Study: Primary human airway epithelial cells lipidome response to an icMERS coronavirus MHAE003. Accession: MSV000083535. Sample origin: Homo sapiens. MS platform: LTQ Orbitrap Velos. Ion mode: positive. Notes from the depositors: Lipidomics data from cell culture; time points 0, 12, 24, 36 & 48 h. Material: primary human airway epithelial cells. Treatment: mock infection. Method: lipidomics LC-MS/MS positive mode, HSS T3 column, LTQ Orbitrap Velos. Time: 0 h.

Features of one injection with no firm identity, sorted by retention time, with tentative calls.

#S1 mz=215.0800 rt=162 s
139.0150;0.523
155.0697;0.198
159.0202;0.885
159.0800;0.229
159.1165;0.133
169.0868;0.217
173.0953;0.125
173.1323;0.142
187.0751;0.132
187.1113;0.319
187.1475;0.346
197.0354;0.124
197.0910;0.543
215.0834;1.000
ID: Unassigned.

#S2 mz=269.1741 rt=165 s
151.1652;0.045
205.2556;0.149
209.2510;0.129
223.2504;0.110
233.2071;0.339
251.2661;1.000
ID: Ion formula C15H25O4+; adduct and structure open. A better scan would help confirm this. Some main peaks are unassigned, so the spectrum may be mixed.

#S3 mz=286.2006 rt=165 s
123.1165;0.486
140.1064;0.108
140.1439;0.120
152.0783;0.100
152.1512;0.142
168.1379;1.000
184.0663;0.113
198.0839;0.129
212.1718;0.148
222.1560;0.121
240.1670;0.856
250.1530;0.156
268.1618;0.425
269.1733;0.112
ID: Ion formula C15H28NO4+; adduct and structure open. A better scan would help confirm this.

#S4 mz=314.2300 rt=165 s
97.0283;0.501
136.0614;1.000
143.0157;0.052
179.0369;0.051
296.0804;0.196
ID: Tentative composition C17H32NO4+. A better scan would help confirm this.

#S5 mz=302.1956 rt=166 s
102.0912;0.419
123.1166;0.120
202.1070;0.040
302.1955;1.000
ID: [M+H]+ of C15H27NO5; a weak lead is CC1(C)CC(OC(=O)CCC(=O)O)CC(C)(C)N1CCO or something close to it. (p = 0.50).
Structure candidates for C15H27NO5 [M+H]+, most likely first: 30% CC1(C)CC(O)CC(C)(C)N1CCOC(=O)CCC(=O)O; 30% CC1(C)CC(OC(=O)CCC(=O)O)CC(C)(C)N1CCO; 40% not listed
Annotated peaks: 302.1955 precursor; 202.1070 C9H16NO4+; 123.1166 C9H15+; 102.0912 C5H12NO+

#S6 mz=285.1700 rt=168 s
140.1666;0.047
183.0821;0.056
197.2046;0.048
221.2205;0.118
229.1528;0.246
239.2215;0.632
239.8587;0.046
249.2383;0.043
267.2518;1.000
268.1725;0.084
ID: Ion formula C15H25O5+; adduct and structure open. A better scan would help confirm this. Some main peaks are unassigned, so the spectrum may be mixed.

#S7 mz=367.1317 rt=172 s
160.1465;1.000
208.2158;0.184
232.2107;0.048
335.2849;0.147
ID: Ion formula C17H23N2O5S+; adduct and structure open. A better scan would help confirm this.

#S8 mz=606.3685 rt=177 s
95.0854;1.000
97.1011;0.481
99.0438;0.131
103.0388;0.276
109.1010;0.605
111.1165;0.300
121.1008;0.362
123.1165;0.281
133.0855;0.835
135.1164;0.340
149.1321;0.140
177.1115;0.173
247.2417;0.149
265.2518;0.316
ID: Low-mass fragments fit 149.1321 C11H17+, 135.1164 C10H15+, 123.1165 C9H15+, 121.1008 C9H13+, 111.1165 C8H15+, 109.1010 C8H13+, 103.0388 C4H7O3+, 97.1011 C7H13+, 95.0854 C7H11+.

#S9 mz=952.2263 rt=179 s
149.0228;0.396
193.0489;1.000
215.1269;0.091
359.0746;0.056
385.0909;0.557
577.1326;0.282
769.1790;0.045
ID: Ion C48H42NO20+, likely [M+NH4]+ of C48H38O20; structure open. (p = 0.76).
Structure candidates for C48H38O20 [M+NH4]+, most likely first: 14% O=C(O)c1ccc(C(=O)OCCOC(=O)c2ccc(C(=O)OCCOC(=O)c3ccc(C(=O)OCCOC(=O)c4ccc(C(=O)OCCOC(=O)c5ccc(C(=O)O)cc5)cc4)cc3)cc2)cc1 (in silico); 5% O=C(O)c1ccccc1C(=O)OCCOC(=O)c1ccccc1C(=O)OCCOC(=O)c1ccccc1C(=O)OCCOC(=O)c1ccccc1C(=O)OCCOC(=O)c1ccccc1C(=O)O (in silico); 81% not listed
Annotated peaks: 769.1790 C40H33O16+; 577.1326 C30H25O12+; 385.0909 C20H17O8+; 359.0746 C18H15O8+; 215.1269 C11H19O4+; 193.0489 C10H9O4+; 149.0228 C8H5O3+

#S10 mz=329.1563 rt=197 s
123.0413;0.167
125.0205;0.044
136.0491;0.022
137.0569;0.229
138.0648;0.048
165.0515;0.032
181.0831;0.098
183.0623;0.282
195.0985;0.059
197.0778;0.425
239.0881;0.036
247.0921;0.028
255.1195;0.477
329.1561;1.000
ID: Ion C14H26NaO7+, likely [M+Na]+ of C14H26O7; structure open. A better scan would help confirm this. (p = 0.77).
Annotated peaks: 329.1561 precursor; 255.1195 C11H20NaO5+ (loss of C3H6O2); 239.0881 C10H16NaO5+ (loss of C4H10O2); 197.0778 C8H14NaO4+; 195.0985 C9H16NaO3+; 183.0623 C7H12NaO4+; 181.0831 C8H14NaO3+; 165.0515 C7H10NaO3+; 137.0569 C6H10NaO2+; 125.0205 C4H6NaO3+; 123.0413 C5H8NaO2+

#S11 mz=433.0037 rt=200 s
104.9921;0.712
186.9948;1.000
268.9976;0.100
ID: Likely salt cluster ion: C10H15O10Na6+. (p = 0.87)

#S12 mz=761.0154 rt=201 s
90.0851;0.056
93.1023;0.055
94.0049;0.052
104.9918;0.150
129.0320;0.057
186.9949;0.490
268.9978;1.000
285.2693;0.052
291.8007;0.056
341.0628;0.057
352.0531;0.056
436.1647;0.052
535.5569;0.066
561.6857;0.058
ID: Likely salt cluster ion: C18H27O18Na10+. (p = 0.85)

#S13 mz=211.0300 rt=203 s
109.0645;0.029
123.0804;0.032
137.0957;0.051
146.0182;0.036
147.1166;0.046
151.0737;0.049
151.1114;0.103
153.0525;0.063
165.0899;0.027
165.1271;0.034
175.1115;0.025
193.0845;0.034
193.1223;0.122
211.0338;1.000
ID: No confident match or formula.

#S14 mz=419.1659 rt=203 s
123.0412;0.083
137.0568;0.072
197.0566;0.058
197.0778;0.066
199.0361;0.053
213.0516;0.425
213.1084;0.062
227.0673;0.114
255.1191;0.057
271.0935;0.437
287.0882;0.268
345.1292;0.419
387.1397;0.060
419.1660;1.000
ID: Mass differences fit CH4O to 387.1397. Candidate ion formulas, none certain: C20H28NaO8+ (100% of fragment height).

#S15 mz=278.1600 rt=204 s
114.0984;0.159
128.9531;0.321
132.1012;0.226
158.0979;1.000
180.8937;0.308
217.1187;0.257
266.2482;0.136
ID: Tentative composition C12H24NO6+. This ion alone may not settle the call.

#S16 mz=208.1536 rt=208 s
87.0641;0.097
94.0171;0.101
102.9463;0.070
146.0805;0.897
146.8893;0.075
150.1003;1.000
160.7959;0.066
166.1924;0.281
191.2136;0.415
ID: Ion formula C9H22NO4+; adduct and structure open. A better scan would help confirm this. Some main peaks are unassigned, so the spectrum may be mixed.

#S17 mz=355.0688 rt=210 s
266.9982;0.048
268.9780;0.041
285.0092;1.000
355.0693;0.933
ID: Likely siloxane background ion. (p = 0.95)

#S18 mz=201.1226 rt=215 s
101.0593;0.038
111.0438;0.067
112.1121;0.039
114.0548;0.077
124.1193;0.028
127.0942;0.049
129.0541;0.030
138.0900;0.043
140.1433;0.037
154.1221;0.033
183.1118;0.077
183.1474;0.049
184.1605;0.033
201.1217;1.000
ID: Tentative composition C9H17N2O3+. (p = 0.76).
Annotated peaks: 201.1217 precursor; 183.1118 C9H15N2O2+ (loss of H2O); 138.0900 C8H12NO+ (loss of CH5NO2); 129.0541 C6H9O3+ (loss of C3H8N2); 114.0548 C5H8NO2+ (loss of C4H9NO); 112.1121 C7H14N+ (loss of C2H3NO3); 111.0438 C6H7O2+ (loss of C3H10N2O); 101.0593 C5H9O2+

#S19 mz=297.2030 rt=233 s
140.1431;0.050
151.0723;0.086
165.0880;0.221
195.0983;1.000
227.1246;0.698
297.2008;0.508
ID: Unknown.

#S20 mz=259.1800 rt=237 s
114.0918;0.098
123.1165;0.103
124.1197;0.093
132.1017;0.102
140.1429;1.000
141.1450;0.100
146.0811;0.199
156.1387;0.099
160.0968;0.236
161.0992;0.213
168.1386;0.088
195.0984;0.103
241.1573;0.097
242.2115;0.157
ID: Tentative composition C16H23N2O+.

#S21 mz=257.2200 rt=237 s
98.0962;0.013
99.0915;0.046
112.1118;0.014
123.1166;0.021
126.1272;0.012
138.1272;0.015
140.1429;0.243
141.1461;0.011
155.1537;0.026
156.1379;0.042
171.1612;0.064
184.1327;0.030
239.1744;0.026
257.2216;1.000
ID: Ion C14H29N2O2+, likely [M+H]+ of C14H28N2O2; structure open. (p = 0.75).
Annotated peaks: 257.2216 precursor; 184.1327 C10H18NO2+ (loss of C4H11N); 156.1379 C9H18NO+; 155.1537 C9H19N2+; 140.1429 C9H18N+; 138.1272 C9H16N+; 126.1272 C8H16N+; 123.1166 C9H15+; 112.1118 C7H14N+; 99.0915 C5H11N2+; 98.0962 C6H12N+

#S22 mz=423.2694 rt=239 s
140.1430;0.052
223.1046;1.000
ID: Low-mass fragments fit 140.1430 C9H18N+. Candidate ion formulas, none certain: C19H39N2O8+ (87% of fragment height).

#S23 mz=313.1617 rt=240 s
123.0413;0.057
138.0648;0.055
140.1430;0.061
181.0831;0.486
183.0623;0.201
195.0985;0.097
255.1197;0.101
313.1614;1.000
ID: Ion C14H26NaO6+, likely [M+Na]+ of C14H26O6; structure open. (p = 0.87).
Annotated peaks: 313.1614 precursor; 255.1197 C11H20NaO5+ (loss of C3H6O); 195.0985 C9H16NaO3+; 183.0623 C7H12NaO4+; 181.0831 C8H14NaO3+; 123.0413 C5H8NaO2+

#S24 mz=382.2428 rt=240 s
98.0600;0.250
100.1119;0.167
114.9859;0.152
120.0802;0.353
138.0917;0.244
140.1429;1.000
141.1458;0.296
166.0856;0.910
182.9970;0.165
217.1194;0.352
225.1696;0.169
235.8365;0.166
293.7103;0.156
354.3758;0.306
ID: Low-mass fragments fit 140.1429 C9H18N+, 138.0917 C8H12NO+, 120.0802 C8H10N+, 100.1119 C6H14N+.

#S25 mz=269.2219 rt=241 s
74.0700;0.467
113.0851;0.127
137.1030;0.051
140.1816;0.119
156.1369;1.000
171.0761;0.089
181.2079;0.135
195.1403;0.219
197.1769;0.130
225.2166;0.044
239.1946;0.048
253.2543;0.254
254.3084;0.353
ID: Tentative composition C15H29N2O2+. A better scan would help confirm this. Some main peaks are unassigned, so the spectrum may be mixed.

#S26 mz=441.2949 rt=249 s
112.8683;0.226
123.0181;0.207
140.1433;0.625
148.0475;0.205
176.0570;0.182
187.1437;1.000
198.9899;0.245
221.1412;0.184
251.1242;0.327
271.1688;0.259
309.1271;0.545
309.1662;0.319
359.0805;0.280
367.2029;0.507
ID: Low-mass fragments fit 140.1433 C9H18N+, 123.0181 C5H3N2O2+.

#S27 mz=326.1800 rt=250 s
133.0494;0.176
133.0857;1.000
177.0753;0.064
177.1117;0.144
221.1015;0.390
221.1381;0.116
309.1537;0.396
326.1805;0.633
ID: [M+NH4]+ of C13H24O8; best candidate, uncertain: 1,3,6,9,12,15,18-heptaoxacycloicosan-2-one, O=C1OCCOCCOCCOCCOCCOCCO1. (p = 0.70).
Structure candidates for C13H24O8 [M+NH4]+, most likely first: 70% 1,3,6,9,12,15,18-heptaoxacycloicosan-2-one, O=C1OCCOCCOCCOCCOCCOCCO1; 5% 1,4,7,10,13,16-hexaoxacyclooctadecane-2-carboxylic acid, O=C(O)C1COCCOCCOCCOCCOCCO1; 25% not listed
Annotated peaks: 326.1805 precursor; 309.1537 C13H25O8+ (loss of NH3); 221.1381 C10H21O5+; 221.1015 C9H17O6+; 177.1117 C8H17O4+; 177.0753 C7H13O5+; 133.0857 C6H13O3+; 133.0494 C5H9O4+

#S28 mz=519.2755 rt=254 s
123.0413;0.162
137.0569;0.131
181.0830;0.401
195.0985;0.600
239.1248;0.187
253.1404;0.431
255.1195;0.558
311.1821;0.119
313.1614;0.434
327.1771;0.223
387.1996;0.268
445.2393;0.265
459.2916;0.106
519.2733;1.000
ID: Candidate ion formulas, none certain: C23H44NaO11+ (97% of fragment height).

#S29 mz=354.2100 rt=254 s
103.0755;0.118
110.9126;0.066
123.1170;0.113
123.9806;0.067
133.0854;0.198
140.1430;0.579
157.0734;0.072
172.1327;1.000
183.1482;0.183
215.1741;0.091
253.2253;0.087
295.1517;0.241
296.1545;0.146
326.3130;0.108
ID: Low-mass fragments fit 140.1430 C9H18N+, 123.1170 C9H15+, 103.0755 C5H11O2+. Candidate ion formulas, none certain: C15H32NO8+ (48% of fragment height).
